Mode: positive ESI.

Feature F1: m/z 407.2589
++++ (50-100%): 407.2560. +++ (20-50%): 95.0493 / 145.1014. ++ (5-20%): 81.0702 / 93.0701 / 105.0701 / 107.0858 / 119.0857 / 151.0755 / 157.1015 / 159.1169 / 165.0914 / 171.1172 / 203.1439.
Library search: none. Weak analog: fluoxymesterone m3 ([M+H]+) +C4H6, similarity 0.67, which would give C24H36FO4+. Formula candidates: C27H35O3+, score 0.84. If C27H35O3+: peaks explained: 203.1439 C14H19O+, 171.1172 C13H15+, 165.0914 C10H13O2+, 159.1169 C12H15+, 157.1015 C12H13+, 151.0755 C9H11O2+, 145.1014 C11H13+, 119.0857 C9H11+, 107.0858 C8H11+, 105.0701 C8H9+, 95.0493 C6H7O+, 93.0701 C7H9+, 81.0702 C6H9+. tR 8.3 min.

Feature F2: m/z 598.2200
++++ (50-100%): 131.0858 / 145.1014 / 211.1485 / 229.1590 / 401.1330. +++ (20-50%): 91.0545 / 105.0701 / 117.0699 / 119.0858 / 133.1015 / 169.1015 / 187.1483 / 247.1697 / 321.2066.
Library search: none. Formula candidates: C20H40NO19+, score 0.37; C31H37NO9P+, score 0.19. Fragments with one fitting formula: 169.1015 C13H13+, 145.1014 C11H13+, 133.1015 C10H13+, 131.0858 C10H11+, 119.0858 C9H11+, 117.0699 C9H9+, 105.0701 C8H9+, 91.0545 C7H7+. tR 8.3 min.

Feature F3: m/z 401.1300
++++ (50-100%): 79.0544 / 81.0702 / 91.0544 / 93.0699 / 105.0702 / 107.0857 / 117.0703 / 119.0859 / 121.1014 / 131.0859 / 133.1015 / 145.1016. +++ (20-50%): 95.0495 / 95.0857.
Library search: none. Formula candidates: C14H25O13+, score 0.45; C24H18FN2O3+, score 0.22; C26H22ClO2+, score 0.14. Fragments with one fitting formula: 145.1016 C11H13+, 133.1015 C10H13+, 131.0859 C10H11+, 121.1014 C9H13+, 119.0859 C9H11+, 117.0703 C9H9+, 107.0857 C8H11+, 105.0702 C8H9+, 95.0857 C7H11+, 95.0495 C6H7O+, 93.0699 C7H9+, 91.0544 C7H7+, 81.0702 C6H9+, 79.0544 C6H7+. tR 8.4 min.

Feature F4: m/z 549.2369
++++ (50-100%): 133.1013 [C10H13+] / 213.1640 [C16H21+] / 231.1746 [C16H23O+] / 323.2219 [C19H31O4+]. +++ (20-50%): 119.0857 [C9H11+] / 121.1013 [C9H13+] / 131.0857 [C10H11+] / 135.1169 [C10H15+] / 145.1013 [C11H13+] / 147.1169 [C11H15+]. ++ (5-20%): 91.0543 [C7H7+] / 171.1170 [C13H15+] / 203.1797 [C15H23+] / 305.2108 [C19H29O3+].
A weak lead: SQMG 16:4, C25H40O11S, [M+H]+. Estimated probability 0.68. tR 8.4 min.

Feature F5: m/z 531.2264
++++ (50-100%): 91.0544 [C7H7+] / 93.0701 [C7H9+] / 105.0701 [C8H9+] / 109.0286 [C6H5O2+] / 111.0443 [C6H7O2+] / 133.1013 [C10H13+]. +++ (20-50%): 79.0545 [C6H7+] / 81.0702 [C6H9+] / 121.1013 [C9H13+] / 127.0392 [C6H7O3+] / 131.0857 [C10H11+] / 132.9956 [C4H5O3S+] / 191.0011 [C6H7O5S+] / 531.2262 [C25H39O10S+ (precursor)].
Tentative composition C25H39O10S+. Another ion of the same compound would help confirm this. Estimated probability 0.80. tR 8.4 min.

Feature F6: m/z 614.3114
++++ (50-100%): 191.0488. ++ (5-20%): 90.0551 [C3H8NO2+] / 91.0544 [C7H7+] / 92.0165 [C2H6NOS+] / 119.0856 [C9H11+] / 131.0856 [C10H11+] / 144.0659 [C6H10NO3+] / 145.0609 [C5H9N2O3+] / 145.1015 [C11H13+] / 159.0767 [C6H11N2O3+] / 193.0646 / 211.1490 [C16H19+] / 302.0804 [C11H16N3O5S+] / 453.2424 [C23H37N2O5S+].
Tentative composition C29H48N3O9S+. Estimated probability 0.79. tR 8.4 min.

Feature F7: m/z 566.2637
++++ (50-100%): 133.1014 [C10H13+] / 147.1171 [C11H15+] / 213.1642 [C16H21+] / 231.1748 [C16H23O+]. +++ (20-50%): 91.0544 [C7H7+] / 93.0700 [C7H9+] / 105.0701 [C8H9+] / 119.0857 [C9H11+] / 121.1013 [C9H13+] / 131.0857 [C10H11+] / 135.1170 [C10H15+] / 145.1015 [C11H13+] / 171.1171 [C13H15+] / 323.2220 [C19H31O4+].
A weak lead: SQMG 16:4, C25H40O11S, [M+NH4]+. Estimated probability 0.56. tR 8.4 min.

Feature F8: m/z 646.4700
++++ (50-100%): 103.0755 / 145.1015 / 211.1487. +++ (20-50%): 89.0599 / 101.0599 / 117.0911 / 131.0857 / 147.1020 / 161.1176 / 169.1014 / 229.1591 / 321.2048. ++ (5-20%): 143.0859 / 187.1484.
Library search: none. Formula candidates: C38H64NO7+, score 0.14. Fragments with one fitting formula: 169.1014 C13H13+, 161.1176 C8H17O3+, 147.1020 C7H15O3+, 145.1015 C11H13+, 143.0859 C11H11+, 131.0857 C10H11+, 117.0911 C6H13O2+, 103.0755 C5H11O2+, 101.0599 C5H9O2+, 89.0599 C4H9O2+. tR 8.5 min.

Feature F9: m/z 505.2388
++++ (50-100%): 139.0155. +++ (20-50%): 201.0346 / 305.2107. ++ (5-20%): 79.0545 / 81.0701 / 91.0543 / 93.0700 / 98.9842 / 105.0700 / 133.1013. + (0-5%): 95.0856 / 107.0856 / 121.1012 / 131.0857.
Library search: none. Formula: undetermined. Fragments with one fitting formula: 133.1013 C10H13+, 105.0700 C8H9+, 93.0700 C7H9+, 91.0543 C7H7+, 81.0701 C6H9+, 79.0545 C6H7+. tR 8.5 min.

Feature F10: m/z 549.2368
++++ (50-100%): 133.1013 [C10H13+] / 213.1640 [C16H21+] / 231.1746 [C16H23O+] / 323.2218 [C19H31O4+]. +++ (20-50%): 121.1013 [C9H13+] / 147.1169 [C11H15+]. ++ (5-20%): 91.0543 [C7H7+] / 105.0700 [C8H9+] / 119.0857 [C9H11+] / 131.0857 [C10H11+] / 135.1169 [C10H15+] / 145.1013 [C11H13+] / 171.1170 [C13H15+] / 203.1797 [C15H23+].
A weak lead: SQMG 16:4, C25H40O11S, [M+H]+. Estimated probability 0.68. tR 8.5 min.

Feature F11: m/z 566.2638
++++ (50-100%): 133.1013 [C10H13+] / 147.1171 [C11H15+] / 213.1641 [C16H21+] / 231.1749 [C16H23O+]. +++ (20-50%): 91.0544 [C7H7+] / 93.0701 [C7H9+] / 105.0701 [C8H9+] / 119.0857 [C9H11+] / 121.1014 [C9H13+] / 131.0858 [C10H11+] / 135.1170 [C10H15+] / 145.1014 [C11H13+] / 171.1171 [C13H15+] / 323.2226 [C19H31O4+].
A weak lead: SQMG 16:4, C25H40O11S, [M+NH4]+. Estimated probability 0.56. tR 8.7 min.

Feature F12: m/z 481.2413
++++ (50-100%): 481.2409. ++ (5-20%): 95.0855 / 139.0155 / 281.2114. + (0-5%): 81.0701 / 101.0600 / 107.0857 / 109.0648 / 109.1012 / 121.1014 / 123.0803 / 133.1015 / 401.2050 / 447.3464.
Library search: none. Formula candidates: C23H38NaO9+, score 0.29; C20H42KO10+, score 0.08. Fragments with one fitting formula: 133.1015 C10H13+, 123.0803 C8H11O+, 121.1014 C9H13+, 109.1012 C8H13+, 109.0648 C7H9O+, 107.0857 C8H11+, 101.0600 C5H9O2+, 95.0855 C7H11+, 81.0701 C6H9+. tR 8.7 min.

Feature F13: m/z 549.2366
++++ (50-100%): 133.1014 [C10H13+] / 213.1642 [C16H21+] / 231.1748 [C16H23O+] / 323.2220 [C19H31O4+]. +++ (20-50%): 121.1014 [C9H13+] / 147.1171 [C11H15+]. ++ (5-20%): 91.0545 [C7H7+] / 119.0858 [C9H11+] / 131.0859 [C10H11+] / 135.1170 [C10H15+] / 145.1014 [C11H13+] / 171.1170 [C13H15+] / 203.1798 [C15H23+] / 275.0273.
A weak lead: SQMG 16:4, C25H40O11S, [M+H]+. Estimated probability 0.68. tR 8.7 min.

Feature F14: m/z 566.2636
++++ (50-100%): 133.1013 [C10H13+] / 147.1171 [C11H15+] / 213.1641 [C16H21+] / 231.1748 [C16H23O+]. +++ (20-50%): 81.0702 [C6H9+] / 91.0544 [C7H7+] / 105.0700 [C8H9+] / 119.0857 [C9H11+] / 121.1014 [C9H13+] / 131.0857 [C10H11+] / 135.1170 [C10H15+] / 145.1014 [C11H13+] / 171.1170 [C13H15+] / 323.2218 [C19H31O4+].
A weak lead: SQMG 16:4, C25H40O11S, [M+NH4]+. Estimated probability 0.56. tR 8.8 min.

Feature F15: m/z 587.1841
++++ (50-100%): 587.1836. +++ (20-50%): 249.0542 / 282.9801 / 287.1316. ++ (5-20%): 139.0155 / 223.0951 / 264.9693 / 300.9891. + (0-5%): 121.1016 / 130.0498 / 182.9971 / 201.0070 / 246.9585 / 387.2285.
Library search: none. Formula: undetermined. Fragments with one fitting formula: 130.0498 C5H8NO3+, 121.1016 C9H13+. tR 8.8 min.

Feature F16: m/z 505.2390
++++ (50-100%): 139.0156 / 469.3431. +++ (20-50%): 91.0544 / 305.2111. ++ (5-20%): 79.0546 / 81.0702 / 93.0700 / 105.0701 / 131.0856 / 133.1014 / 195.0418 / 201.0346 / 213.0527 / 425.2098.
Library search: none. Formula: undetermined. Fragments with one fitting formula: 133.1014 C10H13+, 131.0856 C10H11+, 105.0701 C8H9+, 93.0700 C7H9+, 91.0544 C7H7+, 81.0702 C6H9+, 79.0546 C6H7+. tR 8.8 min.

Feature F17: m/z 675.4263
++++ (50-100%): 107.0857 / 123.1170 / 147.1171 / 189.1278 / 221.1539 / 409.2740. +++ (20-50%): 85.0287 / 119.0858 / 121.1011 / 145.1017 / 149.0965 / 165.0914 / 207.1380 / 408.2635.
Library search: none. Formula: undetermined. Fragments with one fitting formula: 165.0914 C10H13O2+, 149.0965 C10H13O+, 147.1171 C11H15+, 145.1017 C11H13+, 123.1170 C9H15+, 121.1011 C9H13+, 119.0858 C9H11+, 107.0857 C8H11+, 85.0287 C4H5O2+. tR 8.9 min.

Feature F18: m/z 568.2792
++++ (50-100%): 135.1170 [C10H15+] / 215.1799 [C16H23+] / 233.1903 [C16H25O+]. +++ (20-50%): 79.0545 [C6H7+] / 81.0701 [C6H9+] / 93.0699 [C7H9+] / 95.0856 [C7H11+] / 107.0858 [C8H11+] / 121.1014 [C9H13+] / 133.1011 [C10H13+] / 149.1328 [C11H17+] / 159.1172 [C12H15+] / 173.1327 [C13H17+] / 307.2266 [C19H31O3+].
A weak lead: SQMG 16:3, C25H42O11S, [M+NH4]+. Estimated probability 0.73. tR 9.0 min.

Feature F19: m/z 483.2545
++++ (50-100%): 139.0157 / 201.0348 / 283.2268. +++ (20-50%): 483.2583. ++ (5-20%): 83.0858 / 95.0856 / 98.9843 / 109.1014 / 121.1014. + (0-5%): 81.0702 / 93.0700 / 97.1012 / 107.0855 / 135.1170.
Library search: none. Formula: undetermined. Fragments with one fitting formula: 121.1014 C9H13+, 109.1014 C8H13+, 95.0856 C7H11+, 83.0858 C6H11+. tR 9.0 min.

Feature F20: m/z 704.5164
++++ (50-100%): 103.0755 [C5H11O2+]. +++ (20-50%): 89.0600 [C4H9O2+] / 101.0599 [C5H9O2+] / 117.0912 [C6H13O2+] / 147.1018 [C7H15O3+] / 161.1176 [C8H17O3+]. ++ (5-20%): 87.0443 [C4H7O2+] / 115.0756 [C6H11O2+] / 117.0548 [C5H9O3+] / 131.0708 [C6H11O3+] / 175.1330 [C9H19O3+] / 205.1437 [C10H21O4+] / 219.1595 [C11H23O4+] / 447.3486.
Likely formula C34H70O13 ([M+NH4]+, ion C34H74NO13+). Class: Organooxygen compounds. Estimated probability 0.72. tR 9.1 min.

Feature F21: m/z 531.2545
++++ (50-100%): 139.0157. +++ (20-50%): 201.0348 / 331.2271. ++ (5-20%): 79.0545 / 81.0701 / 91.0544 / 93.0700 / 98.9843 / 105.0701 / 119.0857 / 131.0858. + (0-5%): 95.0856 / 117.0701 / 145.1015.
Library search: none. Formula candidates: C26H44O7PS+, score 0.09. Fragments with one fitting formula: 131.0858 C10H11+, 119.0857 C9H11+, 105.0701 C8H9+, 93.0700 C7H9+, 91.0544 C7H7+, 81.0701 C6H9+, 79.0545 C6H7+. tR 9.1 min.

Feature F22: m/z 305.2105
++++ (50-100%): 105.0700 [C8H9+] / 305.2107 [C19H29O3+ (precursor)]. +++ (20-50%): 79.0545 [C6H7+] / 81.0701 [C6H9+] / 91.0543 [C7H7+] / 93.0700 [C7H9+] / 107.0856 [C8H11+] / 119.0857 [C9H11+] / 121.1013 [C9H13+] / 131.0856 [C10H11+] / 133.1013 [C10H13+] / 145.1013 [C11H13+] / 147.1169 [C11H15+] / 213.1640 [C16H21+ (loss of C3H8O3)].
A weak lead: MG 16:4, C19H30O4, [M+H-H2O]+. Estimated probability 0.64. tR 9.2 min.

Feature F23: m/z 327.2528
++++ (50-100%): 98.9843. +++ (20-50%): 81.0701 [C6H9+] / 95.0856 [C7H11+] / 217.1955 [C16H25+]. ++ (5-20%): 109.1013 [C8H13+] / 121.1013 [C9H13+] / 123.1169 [C9H15+] / 133.1013 [C10H13+] / 135.1169 [C10H15+] / 147.1170 [C11H15+] / 161.1327 [C12H17+] / 174.9924 / 235.2059 [C16H27O+ (loss of C3H8O3)] / 309.2422 [C19H33O3+ (loss of H2O)].
Ion formula C19H35O4+; adduct and structure open. Estimated probability 0.99. tR 9.3 min.

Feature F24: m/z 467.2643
++++ (50-100%): 85.0285 [C4H5O2+] / 91.0542 [C7H7+] / 97.0284 [C5H5O2+] / 105.0699 [C8H9+]. +++ (20-50%): 79.0544 [C6H7+] / 81.0700 [C6H9+] / 91.0391 [C3H7O3+] / 93.0699 [C7H9+] / 119.0855 [C9H11+] / 121.1012 [C9H13+] / 127.0390 [C6H7O3+] / 131.0855 [C10H11+] / 133.1012 [C10H13+] / 305.2105.
Likely the lipid MGMG 16:4 (C25H40O9, [M+H-H2O]+). Estimated probability 0.78. tR 9.3 min.

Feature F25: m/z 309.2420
++++ (50-100%): 95.0856 [C7H11+] / 309.2420 [C19H33O3+ (precursor)]. +++ (20-50%): 81.0702 [C6H9+] / 109.1013 [C8H13+] / 121.1013 [C9H13+] / 164.9849. ++ (5-20%): 83.0858 [C6H11+] / 93.0700 [C7H9+] / 107.0856 [C8H11+] / 119.0857 [C9H11+] / 123.1168 [C9H15+] / 133.1015 [C10H13+] / 206.9958 / 217.1953 [C16H25+ (loss of C3H8O3)].
A weak lead: MG 16:2, C19H34O4, [M+H-H2O]+. Estimated probability 0.57. tR 9.3 min.

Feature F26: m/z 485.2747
++++ (50-100%): 91.0543 [C7H7+] / 105.0700 [C8H9+] / 121.1013 [C9H13+] / 131.0857 [C10H11+] / 133.1013 [C10H13+] / 147.1170 [C11H15+] / 213.1640 [C16H21+]. +++ (20-50%): 81.0701 [C6H9+] / 93.0700 [C7H9+] / 119.0857 [C9H11+] / 135.1169 [C10H15+] / 145.1014 [C11H13+] / 171.1171 [C13H15+] / 231.1747 [C16H23O+].
A weak lead: MGMG 16:4, C25H40O9, [M+H]+. Estimated probability 0.60. tR 9.3 min.

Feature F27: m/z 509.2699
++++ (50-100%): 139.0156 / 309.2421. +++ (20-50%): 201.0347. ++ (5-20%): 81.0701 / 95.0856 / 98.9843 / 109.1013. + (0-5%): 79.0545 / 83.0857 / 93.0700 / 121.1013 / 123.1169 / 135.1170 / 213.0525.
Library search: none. Formula: undetermined. Fragments with one fitting formula: 109.1013 C8H13+, 95.0856 C7H11+, 81.0701 C6H9+. tR 9.4 min.

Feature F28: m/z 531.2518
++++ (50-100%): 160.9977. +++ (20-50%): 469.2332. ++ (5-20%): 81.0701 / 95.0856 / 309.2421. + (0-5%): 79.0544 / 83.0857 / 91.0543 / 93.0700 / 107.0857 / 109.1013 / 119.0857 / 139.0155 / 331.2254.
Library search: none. Formula: undetermined. Fragments with one fitting formula: 95.0856 C7H11+, 81.0701 C6H9+. tR 9.4 min.

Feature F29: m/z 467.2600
++++ (50-100%): 85.0287 [C4H5O2+] / 91.0392 [C3H7O3+] / 91.0544 [C7H7+] / 93.0700 [C7H9+] / 97.0286 [C5H5O2+] / 105.0700 [C8H9+] / 133.1013 [C10H13+]. +++ (20-50%): 79.0544 [C6H7+] / 81.0702 [C6H9+] / 119.0860 [C9H11+] / 121.1012 [C9H13+] / 131.0857 [C10H11+] / 305.2113 [C19H29O3+] / 399.2443.
Tentative composition C23H40NaO8+. The call may need more than this one scan. Estimated probability 0.57. tR 9.4 min.

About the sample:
Source: Pseudo-nitzschia galaxiae
Instrument: Q-Exactive
Material: culture dissolved organic matter
Extract: unfiltered
Study: Pseudonitzschia Metabolomes
Repository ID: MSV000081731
